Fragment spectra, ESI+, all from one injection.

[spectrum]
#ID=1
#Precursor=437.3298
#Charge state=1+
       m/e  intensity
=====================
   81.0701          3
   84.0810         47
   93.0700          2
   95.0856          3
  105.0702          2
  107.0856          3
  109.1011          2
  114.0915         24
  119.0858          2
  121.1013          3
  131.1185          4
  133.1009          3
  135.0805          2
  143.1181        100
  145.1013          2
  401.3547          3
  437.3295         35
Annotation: Fragments with one fitting formula: 143.1181 C7H15N2O+, 114.0915 C6H12NO+, 84.0810 C5H10N+. Often a marker: 84.0810 (lysine or pipecolate immonium); isomers are possible. No confident formula. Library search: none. Retention time: 539 s.

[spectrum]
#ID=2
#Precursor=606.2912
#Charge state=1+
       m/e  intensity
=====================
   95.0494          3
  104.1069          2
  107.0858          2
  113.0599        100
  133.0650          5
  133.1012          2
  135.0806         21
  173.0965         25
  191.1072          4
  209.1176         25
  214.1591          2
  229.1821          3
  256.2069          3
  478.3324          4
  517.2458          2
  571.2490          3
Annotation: Likely formula C31H40O11 ([M+NH4]+, ion C31H44NO11+). Estimated probability 0.77. Retention time: 548 s.
Annotated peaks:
- 113.0599: C6H9O2+
- 133.0650: C9H9O+
- 135.0806: C9H11O+
- 173.0965: C12H13O+
- 209.1176: C12H17O3+

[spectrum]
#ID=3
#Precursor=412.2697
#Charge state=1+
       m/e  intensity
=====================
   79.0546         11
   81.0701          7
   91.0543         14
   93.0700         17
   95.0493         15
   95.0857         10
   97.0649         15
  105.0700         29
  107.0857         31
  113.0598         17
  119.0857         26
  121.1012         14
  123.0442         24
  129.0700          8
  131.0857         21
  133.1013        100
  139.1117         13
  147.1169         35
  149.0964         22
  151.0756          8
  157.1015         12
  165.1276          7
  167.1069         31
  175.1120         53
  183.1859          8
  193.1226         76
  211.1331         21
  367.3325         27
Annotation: Ion formula probably C22H38NO6+. Estimated probability 0.86. Retention time: 558 s.
Annotated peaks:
- 79.0546: C6H7+
- 81.0701: C6H9+
- 91.0543: C7H7+
- 93.0700: C7H9+
- 95.0493: C6H7O+
- 95.0857: C7H11+
- 97.0649: C6H9O+
- 105.0700: C8H9+
- 107.0857: C8H11+
- 113.0598: C6H9O2+
- 119.0857: C9H11+
- 121.1012: C9H13+
- 123.0442: C7H7O2+
- 129.0700: C10H9+
- 131.0857: C10H11+
- 133.1013: C10H13+
- 139.1117: C9H15O+
- 147.1169: C11H15+
- 149.0964: C10H13O+
- 151.0756: C9H11O2+
- 157.1015: C12H13+
- 165.1276: C11H17O+
- 167.1069: C10H15O2+
- 175.1120: C12H15O+
- 193.1226: C12H17O2+
- 211.1331: C12H19O3+

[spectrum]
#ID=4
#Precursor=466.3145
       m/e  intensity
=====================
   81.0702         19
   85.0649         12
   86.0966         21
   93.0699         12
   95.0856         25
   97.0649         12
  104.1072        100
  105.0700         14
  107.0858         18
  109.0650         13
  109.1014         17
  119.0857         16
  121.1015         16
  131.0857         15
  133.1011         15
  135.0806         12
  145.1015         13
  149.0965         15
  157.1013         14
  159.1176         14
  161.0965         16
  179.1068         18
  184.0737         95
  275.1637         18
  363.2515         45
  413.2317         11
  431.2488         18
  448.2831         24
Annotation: Fragments with one fitting formula: 157.1013 C12H13+, 149.0965 C10H13O+, 145.1015 C11H13+, 135.0806 C9H11O+, 133.1011 C10H13+, 131.0857 C10H11+, 121.1015 C9H13+, 119.0857 C9H11+, 109.1014 C8H13+, 109.0650 C7H9O+, 107.0858 C8H11+, 105.0700 C8H9+, 104.1072 C5H14NO+, 97.0649 C6H9O+, 95.0856 C7H11+, 93.0699 C7H9+, 86.0966 C5H12N+, 85.0649 C5H9O+, 81.0702 C6H9+. Often a marker: 104.1072 (choline); isomers are possible. No confident formula. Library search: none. Retention time: 559 s.

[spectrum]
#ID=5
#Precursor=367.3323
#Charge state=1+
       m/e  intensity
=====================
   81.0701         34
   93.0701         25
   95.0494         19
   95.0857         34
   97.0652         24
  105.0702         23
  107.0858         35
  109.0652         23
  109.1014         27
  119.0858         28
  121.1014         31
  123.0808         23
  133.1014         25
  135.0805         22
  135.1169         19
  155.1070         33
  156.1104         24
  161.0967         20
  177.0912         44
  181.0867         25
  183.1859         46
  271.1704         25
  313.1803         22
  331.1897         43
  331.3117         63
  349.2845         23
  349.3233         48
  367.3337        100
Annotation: [M+H]+ of C22H42N2O2, probably 1,13-diazacyclotetracosane-2,14-dione, O=C1CCCCCCCCCCNC(=O)CCCCCCCCCCN1. A better scan would help confirm this. Estimated probability 0.72. Retention time: 560 s.
Structure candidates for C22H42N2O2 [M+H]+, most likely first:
- 1,13-diazacyclotetracosane-2,14-dione, O=C1CCCCCCCCCCNC(=O)CCCCCCCCCCN1 72%
- not listed 28%
Annotated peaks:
- 81.0701: C6H9+
- 93.0701: C7H9+
- 95.0494: C6H7O+
- 95.0857: C7H11+
- 97.0652: C6H9O+
- 105.0702: C8H9+
- 107.0858: C8H11+
- 109.0652: C7H9O+
- 109.1014: C8H13+
- 119.0858: C9H11+
- 121.1014: C9H13+
- 123.0808: C8H11O+
- 133.1014: C10H13+
- 135.0805: C9H11O+
- 135.1169: C10H15+
- 155.1070: C9H15O2+
- 161.0967: C11H13O+
- 177.0912: C11H13O2+
- 183.1859: C11H23N2+
- 331.3117: C22H39N2+ (2 H2O lost)
- 367.3337: C22H43N2O2+ (precursor)

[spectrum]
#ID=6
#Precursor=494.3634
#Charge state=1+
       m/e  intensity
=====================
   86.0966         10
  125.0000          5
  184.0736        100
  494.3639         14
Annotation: Fragments with one fitting formula: 86.0966 C5H12N+. Candidate ion formulas, none certain: C27H53NNaO3S+ (94% of fragment height). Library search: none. Retention time: 575 s.

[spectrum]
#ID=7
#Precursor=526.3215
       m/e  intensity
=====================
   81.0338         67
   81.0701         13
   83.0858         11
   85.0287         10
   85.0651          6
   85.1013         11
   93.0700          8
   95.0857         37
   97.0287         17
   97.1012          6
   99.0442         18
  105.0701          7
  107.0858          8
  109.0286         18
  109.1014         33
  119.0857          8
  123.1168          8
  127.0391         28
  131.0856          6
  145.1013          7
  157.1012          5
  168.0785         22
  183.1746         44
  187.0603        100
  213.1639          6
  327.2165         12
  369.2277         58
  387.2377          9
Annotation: Ion formula probably C24H48NO11+. Estimated probability 0.56. Retention time: 577 s.
Annotated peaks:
- 81.0338: C5H5O+
- 81.0701: C6H9+
- 83.0858: C6H11+
- 85.0287: C4H5O2+
- 85.0651: C5H9O+
- 85.1013: C6H13+
- 93.0700: C7H9+
- 95.0857: C7H11+
- 97.0287: C5H5O2+
- 97.1012: C7H13+
- 99.0442: C5H7O2+
- 105.0701: C8H9+
- 107.0858: C8H11+
- 109.0286: C6H5O2+
- 109.1014: C8H13+
- 119.0857: C9H11+
- 123.1168: C9H15+
- 127.0391: C6H7O3+
- 131.0856: C10H11+
- 145.1013: C11H13+
- 157.1012: C12H13+
- 168.0785: C9H12O3+•
- 183.1746: C12H23O+
- 187.0603: C8H11O5+
- 213.1639: C16H21+

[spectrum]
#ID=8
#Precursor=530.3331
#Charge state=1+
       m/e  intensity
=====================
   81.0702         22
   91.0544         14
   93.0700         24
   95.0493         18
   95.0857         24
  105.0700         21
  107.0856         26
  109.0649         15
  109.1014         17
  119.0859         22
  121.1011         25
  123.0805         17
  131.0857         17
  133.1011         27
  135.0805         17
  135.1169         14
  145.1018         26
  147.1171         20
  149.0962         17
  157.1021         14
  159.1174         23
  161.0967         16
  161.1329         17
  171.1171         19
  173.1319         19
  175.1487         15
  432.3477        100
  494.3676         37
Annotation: Likely formula C27H44O9 ([M+NH4]+, ion C27H48NO9+). A better scan would help confirm this. Estimated probability 0.90. Retention time: 580 s.
Annotated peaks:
- 81.0702: C6H9+
- 91.0544: C7H7+
- 93.0700: C7H9+
- 95.0493: C6H7O+
- 95.0857: C7H11+
- 105.0700: C8H9+
- 107.0856: C8H11+
- 109.0649: C7H9O+
- 109.1014: C8H13+
- 119.0859: C9H11+
- 121.1011: C9H13+
- 123.0805: C8H11O+
- 131.0857: C10H11+
- 133.1011: C10H13+
- 135.0805: C9H11O+
- 135.1169: C10H15+
- 145.1018: C11H13+
- 147.1171: C11H15+
- 149.0962: C10H13O+
- 157.1021: C12H13+
- 159.1174: C12H15+
- 161.0967: C11H13O+
- 161.1329: C12H17+
- 171.1171: C13H15+
- 173.1319: C13H17+
- 175.1487: C13H19+

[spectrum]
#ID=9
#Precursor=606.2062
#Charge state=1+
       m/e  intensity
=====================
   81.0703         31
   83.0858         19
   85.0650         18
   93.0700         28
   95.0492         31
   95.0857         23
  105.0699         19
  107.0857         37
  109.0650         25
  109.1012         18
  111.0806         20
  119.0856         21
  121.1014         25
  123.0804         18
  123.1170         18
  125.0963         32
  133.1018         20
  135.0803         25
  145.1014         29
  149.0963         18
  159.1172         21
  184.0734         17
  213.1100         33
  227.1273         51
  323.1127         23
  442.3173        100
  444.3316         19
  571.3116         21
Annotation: Fragments with one fitting formula: 159.1172 C12H15+, 149.0963 C10H13O+, 145.1014 C11H13+, 135.0803 C9H11O+, 133.1018 C10H13+, 125.0963 C8H13O+, 123.1170 C9H15+, 123.0804 C8H11O+, 121.1014 C9H13+, 119.0856 C9H11+, 111.0806 C7H11O+, 109.1012 C8H13+, 109.0650 C7H9O+, 107.0857 C8H11+, 105.0699 C8H9+, 95.0857 C7H11+, 95.0492 C6H7O+, 93.0700 C7H9+, 85.0650 C5H9O+, 83.0858 C6H11+, 81.0703 C6H9+. No confident formula. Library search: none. Retention time: 582 s.

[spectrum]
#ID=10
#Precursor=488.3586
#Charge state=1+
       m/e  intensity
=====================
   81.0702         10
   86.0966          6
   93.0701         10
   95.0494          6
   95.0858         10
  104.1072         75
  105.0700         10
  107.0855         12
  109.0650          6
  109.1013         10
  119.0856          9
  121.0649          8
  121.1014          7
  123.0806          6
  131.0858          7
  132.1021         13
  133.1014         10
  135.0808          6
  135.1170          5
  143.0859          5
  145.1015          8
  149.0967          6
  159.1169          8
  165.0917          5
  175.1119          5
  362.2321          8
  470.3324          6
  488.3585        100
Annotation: Candidate ion formulas, none certain: C26H50NO7+ (92% of fragment height). Assuming C26H50NO7+: peaks explained: 175.1119 C12H15O+, 165.0917 C10H13O2+, 159.1169 C12H15+, 149.0967 C10H13O+, 145.1015 C11H13+, 143.0859 C11H11+, 135.1170 C10H15+, 135.0808 C9H11O+, 133.1014 C10H13+, 131.0858 C10H11+, 123.0806 C8H11O+, 121.1014 C9H13+, 121.0649 C8H9O+, 119.0856 C9H11+, 109.1013 C8H13+, 109.0650 C7H9O+, 107.0855 C8H11+, 105.0700 C8H9+, 95.0858 C7H11+, 95.0494 C6H7O+, 93.0701 C7H9+, 81.0702 C6H9+. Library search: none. Retention time: 583 s.

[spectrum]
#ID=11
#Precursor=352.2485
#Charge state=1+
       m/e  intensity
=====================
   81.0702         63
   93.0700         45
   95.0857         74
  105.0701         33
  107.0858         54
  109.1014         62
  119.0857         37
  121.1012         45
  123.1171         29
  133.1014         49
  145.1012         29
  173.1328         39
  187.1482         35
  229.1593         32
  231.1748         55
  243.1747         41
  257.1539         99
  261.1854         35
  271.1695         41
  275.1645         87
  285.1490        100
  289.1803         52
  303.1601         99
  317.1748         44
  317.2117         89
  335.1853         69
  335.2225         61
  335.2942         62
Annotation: Likely formula C20H30O4 ([M+NH4]+, ion C20H34NO4+). Estimated probability 0.84. Retention time: 585 s.
Annotated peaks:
- 81.0702: C6H9+
- 93.0700: C7H9+
- 95.0857: C7H11+
- 105.0701: C8H9+
- 107.0858: C8H11+
- 109.1014: C8H13+
- 119.0857: C9H11+
- 121.1012: C9H13+
- 123.1171: C9H15+
- 133.1014: C10H13+
- 145.1012: C11H13+
- 173.1328: C13H17+
- 187.1482: C14H19+
- 231.1748: C16H23O+
- 243.1747: C17H23O+
- 257.1539: C17H21O2+ (C3H13NO2 lost)
- 261.1854: C17H25O2+ (C3H9NO2 lost)
- 271.1695: C18H23O2+ (C2H11NO2 lost)
- 275.1645: C17H23O3+ (C3H11NO lost)
- 289.1803: C18H25O3+ (C2H9NO lost)
- 317.2117: C20H29O3+ (H2O + NH3 lost)
- 335.2225: C20H31O4+ (NH3 lost)

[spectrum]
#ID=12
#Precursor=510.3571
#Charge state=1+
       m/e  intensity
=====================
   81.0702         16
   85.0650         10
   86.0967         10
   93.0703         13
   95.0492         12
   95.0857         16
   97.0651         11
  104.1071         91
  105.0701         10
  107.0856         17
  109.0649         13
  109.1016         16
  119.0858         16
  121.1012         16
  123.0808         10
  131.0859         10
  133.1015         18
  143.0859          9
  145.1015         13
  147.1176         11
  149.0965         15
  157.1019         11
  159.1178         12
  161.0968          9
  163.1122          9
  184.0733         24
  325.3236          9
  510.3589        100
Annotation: Fragments with one fitting formula: 163.1122 C11H15O+, 157.1019 C12H13+, 149.0965 C10H13O+, 145.1015 C11H13+, 143.0859 C11H11+, 133.1015 C10H13+, 131.0859 C10H11+, 123.0808 C8H11O+, 121.1012 C9H13+, 119.0858 C9H11+, 109.1016 C8H13+, 109.0649 C7H9O+, 107.0856 C8H11+, 105.0701 C8H9+, 104.1071 C5H14NO+, 97.0651 C6H9O+, 95.0857 C7H11+, 95.0492 C6H7O+, 93.0703 C7H9+, 86.0967 C5H12N+, 85.0650 C5H9O+, 81.0702 C6H9+. Often a marker: 104.1071 (choline); isomers are possible. Candidate ion formulas, none certain: C32H48NO4+ (91% of fragment height). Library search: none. Retention time: 586 s.

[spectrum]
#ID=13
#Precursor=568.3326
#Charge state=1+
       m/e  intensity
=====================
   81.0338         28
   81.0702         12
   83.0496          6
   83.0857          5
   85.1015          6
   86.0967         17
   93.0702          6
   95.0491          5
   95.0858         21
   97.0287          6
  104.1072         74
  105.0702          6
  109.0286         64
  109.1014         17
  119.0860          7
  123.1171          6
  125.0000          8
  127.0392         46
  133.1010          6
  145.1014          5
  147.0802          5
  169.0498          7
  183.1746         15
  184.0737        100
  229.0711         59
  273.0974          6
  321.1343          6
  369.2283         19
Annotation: Fragments with one fitting formula: 169.0498 C8H9O4+, 145.1014 C11H13+, 133.1010 C10H13+, 127.0392 C6H7O3+, 123.1171 C9H15+, 119.0860 C9H11+, 109.1014 C8H13+, 109.0286 C6H5O2+, 105.0702 C8H9+, 104.1072 C5H14NO+, 97.0287 C5H5O2+, 95.0858 C7H11+, 95.0491 C6H7O+, 93.0702 C7H9+, 86.0967 C5H12N+, 85.1015 C6H13+, 83.0857 C6H11+, 83.0496 C5H7O+, 81.0702 C6H9+, 81.0338 C5H5O+. Often a marker: 104.1072 (choline); isomers are possible. No confident formula. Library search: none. Retention time: 598 s.

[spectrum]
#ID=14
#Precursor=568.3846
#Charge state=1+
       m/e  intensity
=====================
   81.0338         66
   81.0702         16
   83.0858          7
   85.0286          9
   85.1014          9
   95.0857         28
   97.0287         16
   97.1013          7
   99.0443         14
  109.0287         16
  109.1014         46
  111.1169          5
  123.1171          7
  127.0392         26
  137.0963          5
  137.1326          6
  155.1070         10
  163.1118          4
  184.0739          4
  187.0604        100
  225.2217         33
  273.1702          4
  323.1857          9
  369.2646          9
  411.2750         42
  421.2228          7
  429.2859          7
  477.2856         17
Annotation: Ion formula probably C31H54NO8+. Estimated probability 0.57. Retention time: 622 s.
Annotated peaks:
- 81.0338: C5H5O+
- 81.0702: C6H9+
- 83.0858: C6H11+
- 85.0286: C4H5O2+
- 85.1014: C6H13+
- 95.0857: C7H11+
- 97.0287: C5H5O2+
- 97.1013: C7H13+
- 99.0443: C5H7O2+
- 109.0287: C6H5O2+
- 109.1014: C8H13+
- 111.1169: C8H15+
- 123.1171: C9H15+
- 127.0392: C6H7O3+
- 137.0963: C9H13O+
- 137.1326: C10H17+
- 155.1070: C9H15O2+
- 187.0604: C8H11O5+
- 225.2217: C15H29O+
- 323.1857: C18H27O5+
- 369.2646: C21H37O5+
- 411.2750: C23H39O6+
- 429.2859: C23H41O7+

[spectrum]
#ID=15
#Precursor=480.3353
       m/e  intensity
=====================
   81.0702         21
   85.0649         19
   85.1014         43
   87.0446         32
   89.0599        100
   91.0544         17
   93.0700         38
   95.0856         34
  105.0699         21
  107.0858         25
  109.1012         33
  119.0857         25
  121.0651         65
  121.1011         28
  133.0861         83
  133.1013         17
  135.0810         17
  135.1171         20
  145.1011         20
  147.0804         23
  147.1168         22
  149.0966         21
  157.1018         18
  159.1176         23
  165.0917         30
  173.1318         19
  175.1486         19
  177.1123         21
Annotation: Fragments with one fitting formula: 165.0917 C10H13O2+, 159.1176 C12H15+, 157.1018 C12H13+, 149.0966 C10H13O+, 147.1168 C11H15+, 147.0804 C10H11O+, 145.1011 C11H13+, 135.1171 C10H15+, 135.0810 C9H11O+, 133.1013 C10H13+, 133.0861 C6H13O3+, 121.1011 C9H13+, 121.0651 C8H9O+, 119.0857 C9H11+, 109.1012 C8H13+, 107.0858 C8H11+, 105.0699 C8H9+, 95.0856 C7H11+, 93.0700 C7H9+, 91.0544 C7H7+, 89.0599 C4H9O2+, 87.0446 C4H7O2+, 85.1014 C6H13+, 85.0649 C5H9O+, 81.0702 C6H9+. Often a marker: 133.0861 (polyethylene glycol unit), 91.0544 (benzyl or tropylium), 89.0599 (polyethylene glycol unit); isomers are possible. Candidate ion formulas, none certain: C24H50NO6S+ (100% of fragment height). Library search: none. Retention time: 624 s.

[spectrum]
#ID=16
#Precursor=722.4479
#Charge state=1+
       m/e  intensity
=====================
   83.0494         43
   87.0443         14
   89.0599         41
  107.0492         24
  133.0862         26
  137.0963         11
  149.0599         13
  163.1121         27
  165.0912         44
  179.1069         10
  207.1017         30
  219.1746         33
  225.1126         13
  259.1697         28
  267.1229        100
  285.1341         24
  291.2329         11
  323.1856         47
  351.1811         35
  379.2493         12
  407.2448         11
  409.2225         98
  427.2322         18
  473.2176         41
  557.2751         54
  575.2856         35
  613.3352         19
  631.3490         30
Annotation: Likely formula C39H60O11 ([M+NH4]+, ion C39H64NO11+). This ion alone may not settle the call. Estimated probability 0.75. Retention time: 627 s.
Annotated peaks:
- 83.0494: C5H7O+
- 87.0443: C4H7O2+
- 107.0492: C7H7O+
- 137.0963: C9H13O+
- 149.0599: C9H9O2+
- 163.1121: C11H15O+
- 165.0912: C10H13O2+
- 179.1069: C11H15O2+
- 207.1017: C12H15O3+
- 219.1746: C15H23O+
- 225.1126: C12H17O4+
- 259.1697: C17H23O2+
- 267.1229: C14H19O5+
- 285.1341: C14H21O6+
- 291.2329: C19H31O2+
- 323.1856: C18H27O5+
- 351.1811: C19H27O6+
- 379.2493: C22H35O5+
- 409.2225: C22H33O7+
- 427.2322: C22H35O8+

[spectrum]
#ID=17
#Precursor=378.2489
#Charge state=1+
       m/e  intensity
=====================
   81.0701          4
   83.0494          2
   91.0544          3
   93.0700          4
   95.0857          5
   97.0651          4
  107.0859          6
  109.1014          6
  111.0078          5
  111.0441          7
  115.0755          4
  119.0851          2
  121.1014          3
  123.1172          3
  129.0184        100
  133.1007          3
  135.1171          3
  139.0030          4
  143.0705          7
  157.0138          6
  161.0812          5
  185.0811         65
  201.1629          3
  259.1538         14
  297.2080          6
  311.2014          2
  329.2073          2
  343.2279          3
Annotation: [M+NH4]+ of C18H32O7; best candidate, uncertain: Tributyl citrate, CCCCOC(=O)CC(O)(CC(=O)OCCCC)C(=O)OCCCC. Class: Carboxylic acids and derivatives. Estimated probability 0.58. Retention time: 628 s.
Structure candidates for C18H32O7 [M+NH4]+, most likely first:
- Tributyl citrate, CCCCOC(=O)CC(O)(CC(=O)OCCCC)C(=O)OCCCC 58%
- tris(2-methylpropyl) 2-hydroxypropane-1,2,3-tricarboxylate, CC(C)COC(=O)CC(O)(CC(=O)OCC(C)C)C(=O)OCC(C)C 10%
- CCCCOC(=O)CC(O)(CC(=O)OCC(C)C)C(=O)OCC(C)C 4%
- not listed 28%
Annotated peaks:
- 95.0857: C7H11+
- 107.0859: C8H11+
- 109.1014: C8H13+
- 111.0078: C5H3O3+
- 111.0441: C6H7O2+
- 129.0184: C5H5O4+
- 143.0705: C7H11O3+
- 157.0138: C6H5O5+
- 161.0812: C7H13O4+
- 185.0811: C9H13O4+
- 259.1538: C13H23O5+

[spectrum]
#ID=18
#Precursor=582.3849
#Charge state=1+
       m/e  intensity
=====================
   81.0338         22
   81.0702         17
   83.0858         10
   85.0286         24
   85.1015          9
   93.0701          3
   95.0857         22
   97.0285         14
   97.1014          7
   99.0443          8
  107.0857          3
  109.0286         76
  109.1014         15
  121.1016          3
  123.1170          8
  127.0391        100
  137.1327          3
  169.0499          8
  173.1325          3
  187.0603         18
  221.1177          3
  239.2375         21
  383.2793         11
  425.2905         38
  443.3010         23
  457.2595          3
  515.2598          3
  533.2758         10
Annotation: Tentatively CCCCCCCCCCCCCCCC(=O)OC1C(O)C(COC(C)=O)OC(OCC(O)C(O)CO)C1O or a related isomer (C28H52O11, [M+NH4]+). Class: Saccharolipids. Estimated probability 0.52. Retention time: 629 s.
Annotated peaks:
- 81.0338: C5H5O+
- 81.0702: C6H9+
- 83.0858: C6H11+
- 85.0286: C4H5O2+
- 85.1015: C6H13+
- 95.0857: C7H11+
- 97.0285: C5H5O2+
- 97.1014: C7H13+
- 99.0443: C5H7O2+
- 109.0286: C6H5O2+
- 109.1014: C8H13+
- 123.1170: C9H15+
- 127.0391: C6H7O3+
- 169.0499: C8H9O4+
- 187.0603: C8H11O5+
- 239.2375: C16H31O+

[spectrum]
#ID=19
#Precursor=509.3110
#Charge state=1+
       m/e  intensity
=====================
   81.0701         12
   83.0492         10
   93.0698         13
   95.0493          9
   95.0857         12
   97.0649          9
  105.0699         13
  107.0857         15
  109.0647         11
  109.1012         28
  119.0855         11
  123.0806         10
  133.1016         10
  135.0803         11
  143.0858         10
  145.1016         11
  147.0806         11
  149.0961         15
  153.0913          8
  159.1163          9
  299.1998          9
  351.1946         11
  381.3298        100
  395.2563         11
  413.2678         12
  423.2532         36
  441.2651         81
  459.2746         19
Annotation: Composition C28H45O8+; not identified further. Estimated probability 0.96. Retention time: 631 s.
Annotated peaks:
- 81.0701: C6H9+
- 83.0492: C5H7O+
- 93.0698: C7H9+
- 95.0493: C6H7O+
- 95.0857: C7H11+
- 97.0649: C6H9O+
- 105.0699: C8H9+
- 107.0857: C8H11+
- 109.0647: C7H9O+
- 109.1012: C8H13+
- 119.0855: C9H11+
- 123.0806: C8H11O+
- 133.1016: C10H13+
- 135.0803: C9H11O+
- 143.0858: C11H11+
- 145.1016: C11H13+
- 147.0806: C10H11O+
- 149.0961: C10H13O+
- 153.0913: C9H13O2+
- 159.1163: C12H15+
- 423.2532: C27H35O4+ (CH10O4 lost)
- 441.2651: C27H37O5+ (CH8O3 lost)
- 459.2746: C27H39O6+ (CH6O2 lost)

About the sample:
Source given for the study: Ocean Environmental Samples
Mass spectrometer: Q Exactive
Method: Q Exactive LC-MS
Study: 220420 PlumesBlooms EnvMetabOrbi
Repository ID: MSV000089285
